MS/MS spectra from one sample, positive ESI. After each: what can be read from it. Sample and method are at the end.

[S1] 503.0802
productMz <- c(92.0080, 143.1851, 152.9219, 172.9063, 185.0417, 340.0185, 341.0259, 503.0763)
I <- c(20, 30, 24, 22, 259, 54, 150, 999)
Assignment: Losses from the precursor: C6H10O5 to 341.0259. Formula candidates: C21H20NaO13+ (65% of fragment height). Top candidate: [M+Na]+ of C21H20O13. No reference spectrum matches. Retention 257 s.

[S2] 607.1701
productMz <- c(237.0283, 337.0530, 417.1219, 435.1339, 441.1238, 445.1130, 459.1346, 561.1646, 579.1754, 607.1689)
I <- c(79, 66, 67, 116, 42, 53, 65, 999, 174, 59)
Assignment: Losses from the precursor: CO to 579.1754, CH2O2 to 561.1646. Formula candidates: C26H31N4O11S+ (97% of fragment height). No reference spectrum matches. Retention 263 s.

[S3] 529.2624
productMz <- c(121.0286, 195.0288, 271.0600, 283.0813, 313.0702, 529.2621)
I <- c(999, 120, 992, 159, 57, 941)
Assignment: Ion formula probably C26H41O11+. This scan alone may not settle the call. Confidence 0.67. Retention 265 s.
Candidates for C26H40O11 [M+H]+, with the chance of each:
CC1CC(OC2OC(CO)C(O)C(O)C2O)C(=O)C2(C)C1CC1OC(=O)CC3C(C)C(O)C(O)C2C13C: 6%
CC12CCCC(C)(C3CCC4CC3(C=O)CC4(O)CO)C1C(OC1OC(CO)C(O)C(O)C1O)OC2=O: 5%
something else: 89%

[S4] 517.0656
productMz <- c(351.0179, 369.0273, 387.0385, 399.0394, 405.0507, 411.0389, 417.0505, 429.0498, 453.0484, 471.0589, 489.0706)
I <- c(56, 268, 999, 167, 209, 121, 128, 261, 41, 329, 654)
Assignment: Losses from the precursor: CO to 489.0706, CH2O2 to 471.0589. Formula candidates: C21H17N4O10S+ (88% of fragment height). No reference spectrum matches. Retention 267 s.

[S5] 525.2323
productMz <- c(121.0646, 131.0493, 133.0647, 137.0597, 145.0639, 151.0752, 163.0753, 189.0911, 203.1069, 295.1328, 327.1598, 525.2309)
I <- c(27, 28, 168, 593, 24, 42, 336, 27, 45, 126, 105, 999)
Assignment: Tentatively Secoisolariciresinol monoglucoside, COc1cc(CC(CO)C(COC2OC(CO)C(O)C(O)C2O)Cc2ccc(O)c(OC)c2)ccc1O or a related isomer (C26H36O11, [M+H]+). Confidence 0.50. Retention 269 s.
Candidates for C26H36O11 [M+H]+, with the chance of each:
Secoisolariciresinol monoglucoside, COc1cc(CC(CO)C(COC2OC(CO)C(O)C(O)C2O)Cc2ccc(O)c(OC)c2)ccc1O: 27%
something else: 73%

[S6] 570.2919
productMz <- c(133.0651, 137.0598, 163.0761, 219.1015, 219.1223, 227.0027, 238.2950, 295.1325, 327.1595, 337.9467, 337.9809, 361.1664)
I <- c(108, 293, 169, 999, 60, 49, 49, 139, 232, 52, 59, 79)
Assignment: C28H44NO11+; most likely C28H40O11 as [M+NH4]+. No structure assigned. This scan alone may not settle the call. Confidence 0.71. Retention 269 s.

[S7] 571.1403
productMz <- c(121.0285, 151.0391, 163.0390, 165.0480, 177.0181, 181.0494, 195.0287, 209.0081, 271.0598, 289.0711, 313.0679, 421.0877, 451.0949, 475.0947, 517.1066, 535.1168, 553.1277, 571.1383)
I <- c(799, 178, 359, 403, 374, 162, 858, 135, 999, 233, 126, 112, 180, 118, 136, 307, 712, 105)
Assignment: Losses from the precursor: H2O to 553.1277, 3 H2O to 517.1066. Ion formula probably C26H28NaO13+. This scan alone may not settle the call. Confidence 0.74. Retention 275 s.

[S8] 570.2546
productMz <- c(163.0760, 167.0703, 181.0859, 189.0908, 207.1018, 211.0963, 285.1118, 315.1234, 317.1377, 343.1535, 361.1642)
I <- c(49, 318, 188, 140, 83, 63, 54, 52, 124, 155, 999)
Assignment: Tentatively COc1cc(C2Oc3c(OC)cc(CCCO)cc3C2COC2OC(CO)C(O)C(O)C2O)cc(OC)c1O or a related isomer (C27H36O12, [M+NH4]+). Confidence 0.52. Retention 277 s.

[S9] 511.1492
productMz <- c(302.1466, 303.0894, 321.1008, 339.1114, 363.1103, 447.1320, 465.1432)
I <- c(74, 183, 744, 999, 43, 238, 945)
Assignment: Losses from the precursor: CH2O2 to 465.1432, CH2O2 + H2O to 447.1320. Formula candidates: C21H27N4O9S+ (98% of fragment height). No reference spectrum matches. Retention 278 s.

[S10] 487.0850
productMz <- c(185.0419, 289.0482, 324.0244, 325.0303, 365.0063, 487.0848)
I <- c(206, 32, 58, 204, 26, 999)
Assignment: Fragment formulas: 289.0482 C16H10NaO4+, 185.0419 C6H10NaO5+. Tentatively Hyperoside, O=c1c(OC2OC(CO)C(O)C(O)C2O)c(-c2ccc(O)c(O)c2)oc2cc(O)cc(O)c12 or a related isomer (C21H20O12, [M+Na]+). Confidence 0.65. Retention 278 s.
Candidates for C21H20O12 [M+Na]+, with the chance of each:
Hyperoside, O=c1c(OC2OC(CO)C(O)C(O)C2O)c(-c2ccc(O)c(O)c2)oc2cc(O)cc(O)c12: 65%
Isoquercitroside, O=c1c(OC2OC(C(O)CO)C(O)C2O)c(-c2ccc(O)c(O)c2)oc2cc(O)cc(O)c12: 8%
something else: 27%

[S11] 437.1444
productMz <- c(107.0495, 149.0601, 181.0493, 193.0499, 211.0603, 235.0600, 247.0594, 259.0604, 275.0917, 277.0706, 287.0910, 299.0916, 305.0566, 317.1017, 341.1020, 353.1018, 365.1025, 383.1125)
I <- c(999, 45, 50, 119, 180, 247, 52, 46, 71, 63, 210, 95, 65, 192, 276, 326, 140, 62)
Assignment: Fragments: 353.1018 C20H17O6+, 341.1020 C19H17O6+, 317.1017 C17H17O6+, 287.0910 C16H15O5+, 235.0600 C12H11O5+, 107.0495 C7H7O+. [M+H]+ of C21H24O10; probably Nothofagin, O=C(CCc1ccc(O)cc1)c1c(O)cc(O)c(C2OC(CO)C(O)C(O)C2O)c1O or a near isomer. Class: Linear 1,3-diarylpropanoids. Confidence 0.74. Retention 282 s.
Candidates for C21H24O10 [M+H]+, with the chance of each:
Nothofagin, O=C(CCc1ccc(O)cc1)c1c(O)cc(O)c(C2OC(CO)C(O)C(O)C2O)c1O: 47%
Phloridzin, O=C(CCc1ccc(O)cc1)c1c(O)cc(O)cc1OC1OC(CO)C(O)C(O)C1O: 3%
something else: 50%

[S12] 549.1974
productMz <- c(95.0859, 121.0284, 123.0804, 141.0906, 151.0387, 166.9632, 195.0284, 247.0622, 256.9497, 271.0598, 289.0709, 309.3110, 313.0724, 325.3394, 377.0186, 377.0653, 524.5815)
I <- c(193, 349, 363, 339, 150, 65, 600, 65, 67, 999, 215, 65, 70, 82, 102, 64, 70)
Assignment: Composition C27H33O12+; not identified further. This scan alone may not settle the call. Confidence 0.92. Retention 288 s.

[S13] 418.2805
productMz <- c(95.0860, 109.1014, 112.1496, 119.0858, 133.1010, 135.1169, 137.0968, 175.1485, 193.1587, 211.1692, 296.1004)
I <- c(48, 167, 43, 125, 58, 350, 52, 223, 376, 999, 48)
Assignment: C21H40NO7+; most likely C21H36O7 as [M+NH4]+. No structure assigned. Confidence 0.87. Retention 289 s.

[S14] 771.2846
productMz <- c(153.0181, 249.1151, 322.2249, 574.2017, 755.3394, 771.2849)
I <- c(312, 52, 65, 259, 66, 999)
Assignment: C37H48NaO16+; most likely C37H48O16 as [M+Na]+. No structure assigned. This scan alone may not settle the call. Confidence 0.91. Retention 290 s.
Candidates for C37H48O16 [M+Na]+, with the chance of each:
COc1cc(C(OC2OC(CO)C(O)C(O)C2O)C(CO)Oc2c(OC)cc(C3Oc4c(OC)cc(CCCO)cc4C3CO)cc2OC)ccc1O (in silico): 10%
COc1cc(C(O)C(COC2OC(CO)C(O)C(O)C2O)Oc2c(OC)cc(C3Oc4c(OC)cc(CCCO)cc4C3CO)cc2OC)ccc1O (in silico): 4%
COc1cc(CC2COC(c3cc(OC)c(OC(CO)C(OC4OC(CO)C(O)C(O)C4O)c4ccc(O)c(OC)c4)c(OC)c3)C2CO)ccc1O (in silico): 3%
something else: 83%

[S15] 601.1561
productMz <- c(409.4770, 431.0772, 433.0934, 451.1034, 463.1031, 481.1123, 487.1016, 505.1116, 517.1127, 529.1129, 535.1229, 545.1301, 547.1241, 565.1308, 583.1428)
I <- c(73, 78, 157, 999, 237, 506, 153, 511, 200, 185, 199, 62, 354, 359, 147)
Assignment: Losses from the precursor: 3 H2O to 547.1241. Ion formula probably C29H29O14+. Confidence 0.74. Retention 297 s.

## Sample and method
Source: Mangifera indica
Mass spectrometer: Orbitrap Fusion
This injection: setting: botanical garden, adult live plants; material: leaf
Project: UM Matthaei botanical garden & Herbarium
Tags: Plant peptides
Repository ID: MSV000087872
